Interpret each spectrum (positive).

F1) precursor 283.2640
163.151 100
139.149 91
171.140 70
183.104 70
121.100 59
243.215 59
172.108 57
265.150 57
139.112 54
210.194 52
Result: Tentative composition C18H35O2+. Much of the strong signal is not assigned to this ion. Retention 6.4 min.

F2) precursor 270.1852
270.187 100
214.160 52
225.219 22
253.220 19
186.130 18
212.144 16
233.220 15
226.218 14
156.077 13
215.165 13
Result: Tentative composition C18H24NO+. Retention 6.4 min.

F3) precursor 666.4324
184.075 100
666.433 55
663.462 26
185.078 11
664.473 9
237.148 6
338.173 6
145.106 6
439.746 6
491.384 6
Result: Tentative composition C33H65NO10P+. Estimated probability 0.57. Retention 6.5 min.
Peaks:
- 237.148 C14H21O3+
- 491.384 C27H56O5P+
- 666.433 C33H65NO10P+ precursor

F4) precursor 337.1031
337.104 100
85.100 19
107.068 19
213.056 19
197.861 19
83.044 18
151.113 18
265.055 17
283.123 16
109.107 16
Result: Tentative composition C18H18NaO5+. This ion alone may not settle the call. Retention 6.6 min.

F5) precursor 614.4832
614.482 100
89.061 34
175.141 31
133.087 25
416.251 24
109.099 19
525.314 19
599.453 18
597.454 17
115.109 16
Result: Tentative composition C31H68NO10+. Estimated probability 0.57. Retention 6.6 min.
Peaks:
- 89.061 C4H9O2+
- 133.087 C6H13O3+
- 416.251 C17H38NO10+
- 597.454 C31H65O10+ (loss of NH3)
- 614.482 C31H68NO10+ precursor

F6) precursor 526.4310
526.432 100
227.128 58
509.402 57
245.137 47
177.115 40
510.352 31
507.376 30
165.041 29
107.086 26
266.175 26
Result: Tentative composition C27H60NO8+. A better scan would help confirm this. Estimated probability 0.86. Retention 6.6 min.
Peaks:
- 107.086 C8H11+
- 227.128 C12H19O4+
- 245.137 C12H21O5+
- 266.175 C15H24NO3+
- 509.402 C27H57O8+ (loss of NH3)
- 526.432 C27H60NO8+ precursor

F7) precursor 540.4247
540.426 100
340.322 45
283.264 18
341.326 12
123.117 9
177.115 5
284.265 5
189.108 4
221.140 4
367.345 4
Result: Tentative composition C31H58NO6+. Estimated probability 0.57. Retention 6.6 min.
Peaks:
- 123.117 C9H15+
- 283.264 C18H35O2+
- 340.322 C21H42NO2+
- 540.426 C31H58NO6+ precursor

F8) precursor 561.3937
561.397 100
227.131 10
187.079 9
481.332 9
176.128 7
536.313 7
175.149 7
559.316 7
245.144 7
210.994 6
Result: Tentative composition C28H58NaO9+. This ion alone may not settle the call. Retention 6.6 min.

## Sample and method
Source given for the study: Homo sapiens
Mass spectrometer: maXis
Study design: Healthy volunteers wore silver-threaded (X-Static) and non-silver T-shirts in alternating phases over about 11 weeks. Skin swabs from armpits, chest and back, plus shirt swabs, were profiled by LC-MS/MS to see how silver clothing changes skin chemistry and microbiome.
Material: shirt swab
Time: Week 11
Method: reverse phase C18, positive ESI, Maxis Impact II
Title: Lululemon clothes study
Repository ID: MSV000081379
